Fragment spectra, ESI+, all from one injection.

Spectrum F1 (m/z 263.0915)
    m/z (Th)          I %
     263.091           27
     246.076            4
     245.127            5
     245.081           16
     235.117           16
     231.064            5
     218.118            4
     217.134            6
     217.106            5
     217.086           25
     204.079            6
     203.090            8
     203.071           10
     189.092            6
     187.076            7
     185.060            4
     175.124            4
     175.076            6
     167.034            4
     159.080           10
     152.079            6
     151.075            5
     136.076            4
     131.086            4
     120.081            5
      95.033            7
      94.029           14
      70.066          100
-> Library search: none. No confident formula. Mass differences fit H2O to 245.081. Small ions: 94.029 C5H4NO+, 70.066 C4H8N+. It comes off at 626 s.

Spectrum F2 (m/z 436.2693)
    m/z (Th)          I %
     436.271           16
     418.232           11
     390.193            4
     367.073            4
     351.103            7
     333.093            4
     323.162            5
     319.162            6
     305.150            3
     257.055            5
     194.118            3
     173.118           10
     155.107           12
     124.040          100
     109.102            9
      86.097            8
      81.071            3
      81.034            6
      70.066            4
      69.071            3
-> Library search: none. Ranked ion formulas (unconfirmed): C24H38NO6+ (55% of fragment height). Under C24H38NO6+: assigned ions: 173.118 C9H17O3+, 155.107 C9H15O2+, 109.102 C8H13+, 81.034 C5H5O+. It comes off at 626 s.

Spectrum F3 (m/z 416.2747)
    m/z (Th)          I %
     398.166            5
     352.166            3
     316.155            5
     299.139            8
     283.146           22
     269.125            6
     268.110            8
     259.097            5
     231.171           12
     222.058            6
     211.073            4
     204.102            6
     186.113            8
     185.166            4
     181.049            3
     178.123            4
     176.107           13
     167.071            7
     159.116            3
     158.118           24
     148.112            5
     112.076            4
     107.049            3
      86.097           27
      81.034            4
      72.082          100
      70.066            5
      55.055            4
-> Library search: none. Ranked ion formulas (unconfirmed): C20H38N3O6+ (64% of fragment height). Small ions: 158.118 C8H16NO2+, 86.097 C5H12N+, 72.082 C4H10N+, 70.066 C4H8N+. It comes off at 626 s.

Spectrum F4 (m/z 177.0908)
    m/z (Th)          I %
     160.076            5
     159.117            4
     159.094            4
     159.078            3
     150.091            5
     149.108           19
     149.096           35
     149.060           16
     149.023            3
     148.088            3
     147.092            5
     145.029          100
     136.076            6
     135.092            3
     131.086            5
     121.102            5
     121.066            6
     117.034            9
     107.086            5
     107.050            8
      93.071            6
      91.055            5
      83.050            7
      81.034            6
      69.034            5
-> Ion formula probably C11H13O2+. It comes off at 626 s.

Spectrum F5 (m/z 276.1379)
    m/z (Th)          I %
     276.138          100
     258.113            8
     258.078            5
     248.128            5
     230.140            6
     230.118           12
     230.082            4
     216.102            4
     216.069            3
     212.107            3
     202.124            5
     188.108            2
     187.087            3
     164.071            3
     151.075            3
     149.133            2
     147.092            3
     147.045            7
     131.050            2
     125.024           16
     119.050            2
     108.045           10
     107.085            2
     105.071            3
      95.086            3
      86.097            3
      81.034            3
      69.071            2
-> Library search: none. No confident formula. Small ions: 149.133 C11H17+, 108.045 C6H6NO+, 107.085 C8H11+, 105.071 C8H9+, 95.086 C7H11+, 86.097 C5H12N+, 81.034 C5H5O+, 69.071 C5H9+. It comes off at 627 s.

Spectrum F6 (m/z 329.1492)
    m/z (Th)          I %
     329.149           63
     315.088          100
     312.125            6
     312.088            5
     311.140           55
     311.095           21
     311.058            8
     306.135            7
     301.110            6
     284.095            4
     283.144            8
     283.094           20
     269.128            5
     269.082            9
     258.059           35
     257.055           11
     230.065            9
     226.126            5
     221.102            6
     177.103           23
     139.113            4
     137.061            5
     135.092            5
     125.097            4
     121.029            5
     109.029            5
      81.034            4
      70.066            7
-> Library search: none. No confident formula. Mass differences fit H2O to 311.140. Small ions: 137.061 C8H9O2+, 70.066 C4H8N+. It comes off at 627 s.

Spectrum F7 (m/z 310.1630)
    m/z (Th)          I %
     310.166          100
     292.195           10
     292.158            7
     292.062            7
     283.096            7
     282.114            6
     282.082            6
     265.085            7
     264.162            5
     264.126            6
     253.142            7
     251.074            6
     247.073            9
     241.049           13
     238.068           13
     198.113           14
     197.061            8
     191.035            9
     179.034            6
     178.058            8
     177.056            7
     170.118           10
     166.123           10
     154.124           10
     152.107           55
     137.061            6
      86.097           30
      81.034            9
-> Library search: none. No confident formula. Small ions: 170.118 C9H16NO2+, 166.123 C10H16NO+, 154.124 C9H16NO+, 86.097 C5H12N+, 81.034 C5H5O+. It comes off at 627 s.

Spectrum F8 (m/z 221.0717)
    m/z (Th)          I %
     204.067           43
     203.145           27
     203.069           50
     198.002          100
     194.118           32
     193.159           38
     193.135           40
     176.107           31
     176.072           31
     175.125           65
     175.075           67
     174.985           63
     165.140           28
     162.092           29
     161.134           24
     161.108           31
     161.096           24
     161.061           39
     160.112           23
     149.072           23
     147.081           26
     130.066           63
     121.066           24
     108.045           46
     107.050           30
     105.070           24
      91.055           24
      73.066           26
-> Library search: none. No confident formula. Small ions: 121.066 C8H9O+, 107.050 C7H7O+, 105.070 C8H9+, 91.055 C7H7+. It comes off at 627 s.

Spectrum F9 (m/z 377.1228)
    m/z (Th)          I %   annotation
     359.109            4
     341.103            8 C19H17O6+ loss of 2 H2O
     336.137            3
     331.165            4
     317.103            3
     313.108            5 C18H17O5+ loss of CH2O2 + H2O
     297.090            4
     291.088            9 C15H15O6+ loss of C4H6O2
     289.072            5 C15H13O6+ loss of C4H8O2
     274.081            5
     273.077          100 C15H13O5+ loss of C4H8O3
     264.122            4
     261.077            4
     253.098           58
     245.082           20 C14H13O4+ loss of C5H8O4
     213.056            4 C13H9O3+ loss of C6H12O5
     211.060            5 C10H11O5+ loss of C9H10O3
     209.045           34 C10H9O5+ loss of C9H12O3
     163.076            5  C10H11O2+
     147.092            8
     111.045            3
      95.050            5     C6H7O+
      86.097            3
      81.034            3
      72.082            8
      70.066            4
-> Likely formula C19H20O8 ([M+H]+, ion C19H21O8+). Estimated probability 0.86. It comes off at 627 s.

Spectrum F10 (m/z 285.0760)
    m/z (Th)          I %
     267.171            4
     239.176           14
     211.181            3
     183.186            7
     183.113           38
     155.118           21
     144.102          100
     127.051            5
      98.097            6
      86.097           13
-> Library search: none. No confident formula. Small ions: 144.102 C7H14NO2+, 98.097 C6H12N+, 86.097 C5H12N+. It comes off at 627 s.

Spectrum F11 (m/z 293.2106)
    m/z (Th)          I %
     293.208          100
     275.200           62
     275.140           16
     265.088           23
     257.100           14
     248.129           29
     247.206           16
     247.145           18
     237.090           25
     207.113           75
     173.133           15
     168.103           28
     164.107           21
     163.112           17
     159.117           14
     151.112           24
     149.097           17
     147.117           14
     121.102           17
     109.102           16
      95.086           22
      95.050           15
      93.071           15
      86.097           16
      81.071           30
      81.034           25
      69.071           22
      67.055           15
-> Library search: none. No confident formula. Mass differences fit H2O to 275.200, CH2O2 to 247.206. Small ions: 173.133 C13H17+, 163.112 C11H15O+, 159.117 C12H15+, 151.112 C10H15O+, 149.097 C10H13O+, 147.117 C11H15+, 121.102 C9H13+, 109.102 C8H13+, 95.086 C7H11+, 93.071 C7H9+, 86.097 C5H12N+, 81.071 C6H9+, 81.034 C5H5O+, 69.071 C5H9+, 67.055 C5H7+. It comes off at 627 s.

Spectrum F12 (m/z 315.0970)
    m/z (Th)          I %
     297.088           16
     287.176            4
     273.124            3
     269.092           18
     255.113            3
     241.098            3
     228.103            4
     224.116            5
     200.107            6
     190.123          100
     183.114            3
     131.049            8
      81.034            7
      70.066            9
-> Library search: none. No confident formula. Mass differences fit H2O to 297.088, CH2O2 to 269.092. Small ions: 81.034 C5H5O+, 70.066 C4H8N+. It comes off at 628 s.

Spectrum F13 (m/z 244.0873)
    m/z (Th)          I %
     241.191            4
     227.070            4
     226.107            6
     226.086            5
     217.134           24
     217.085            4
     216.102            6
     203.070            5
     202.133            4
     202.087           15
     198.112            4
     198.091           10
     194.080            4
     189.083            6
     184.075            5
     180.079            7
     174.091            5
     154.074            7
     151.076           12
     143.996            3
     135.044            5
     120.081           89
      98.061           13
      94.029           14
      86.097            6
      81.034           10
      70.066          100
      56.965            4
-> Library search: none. No confident formula. Small ions: 151.076 C9H11O2+, 98.061 C5H8NO+, 94.029 C5H4NO+, 81.034 C5H5O+, 70.066 C4H8N+. It comes off at 628 s.

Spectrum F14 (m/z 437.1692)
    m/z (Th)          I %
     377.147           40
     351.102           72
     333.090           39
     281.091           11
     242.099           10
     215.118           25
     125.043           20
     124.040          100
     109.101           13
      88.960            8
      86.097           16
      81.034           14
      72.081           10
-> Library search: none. No confident formula. Small ions: 124.040 C6H6NO2+, 109.101 C8H13+, 86.097 C5H12N+, 81.034 C5H5O+, 72.081 C4H10N+. It comes off at 628 s.

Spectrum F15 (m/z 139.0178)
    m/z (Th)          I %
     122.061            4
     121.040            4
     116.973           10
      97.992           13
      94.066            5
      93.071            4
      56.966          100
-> Reads as calcium adduct ion (CaC4H7N2O+). Estimated probability 0.92. It comes off at 628 s.

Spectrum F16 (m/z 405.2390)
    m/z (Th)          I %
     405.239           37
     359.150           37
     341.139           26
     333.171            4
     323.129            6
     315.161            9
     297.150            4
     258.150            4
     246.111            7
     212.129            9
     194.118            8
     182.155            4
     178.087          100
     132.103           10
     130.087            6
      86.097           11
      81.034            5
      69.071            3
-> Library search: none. No confident formula. Small ions: 132.103 C6H14NO2+, 130.087 C6H12NO2+, 86.097 C5H12N+, 81.034 C5H5O+. It comes off at 629 s.

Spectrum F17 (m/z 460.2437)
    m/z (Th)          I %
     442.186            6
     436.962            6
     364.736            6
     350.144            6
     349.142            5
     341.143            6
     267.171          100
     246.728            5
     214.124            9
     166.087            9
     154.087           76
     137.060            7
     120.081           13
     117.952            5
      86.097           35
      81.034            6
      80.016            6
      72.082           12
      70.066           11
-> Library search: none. Ranked ion formulas (unconfirmed): C24H34N3O6+ (75% of fragment height). The first would be C24H33N3O6 as [M+H]+. Under C24H34N3O6+: fragment formulas: 349.142 C17H21N2O6+, 267.171 C14H23N2O3+, 214.124 C14H16NO+, 166.087 C9H12NO2+, 154.087 C8H12NO2+, 137.060 C8H9O2+, 120.081 C8H10N+, 86.097 C5H12N+, 81.034 C5H5O+, 72.082 C4H10N+, 70.066 C4H8N+. It comes off at 629 s.

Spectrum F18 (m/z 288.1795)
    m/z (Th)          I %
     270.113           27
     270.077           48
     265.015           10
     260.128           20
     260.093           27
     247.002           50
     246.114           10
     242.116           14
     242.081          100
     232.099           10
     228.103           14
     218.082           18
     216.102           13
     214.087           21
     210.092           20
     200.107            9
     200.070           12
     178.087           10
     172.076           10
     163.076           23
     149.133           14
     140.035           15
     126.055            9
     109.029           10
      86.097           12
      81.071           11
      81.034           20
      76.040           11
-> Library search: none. No confident formula. Small ions: 149.133 C11H17+, 126.055 C6H8NO2+, 86.097 C5H12N+, 81.071 C6H9+, 81.034 C5H5O+, 76.040 C2H6NO2+. It comes off at 629 s.

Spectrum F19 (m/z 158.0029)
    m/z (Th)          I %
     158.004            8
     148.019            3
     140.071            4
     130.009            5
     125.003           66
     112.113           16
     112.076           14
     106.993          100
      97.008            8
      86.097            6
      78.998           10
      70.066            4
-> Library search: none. No confident formula. It comes off at 629 s.

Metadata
Source given for the study: cereal vinegar sediment (food)
Acquired on: Q Exactive HF-X
Study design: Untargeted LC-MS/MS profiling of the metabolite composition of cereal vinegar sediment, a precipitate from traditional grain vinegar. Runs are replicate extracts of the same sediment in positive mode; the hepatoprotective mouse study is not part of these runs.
Material: cereal vinegar sediment
Method: positive mode, HSS T3, Q Exactive HF-X
Extract: 80% methanol
Study: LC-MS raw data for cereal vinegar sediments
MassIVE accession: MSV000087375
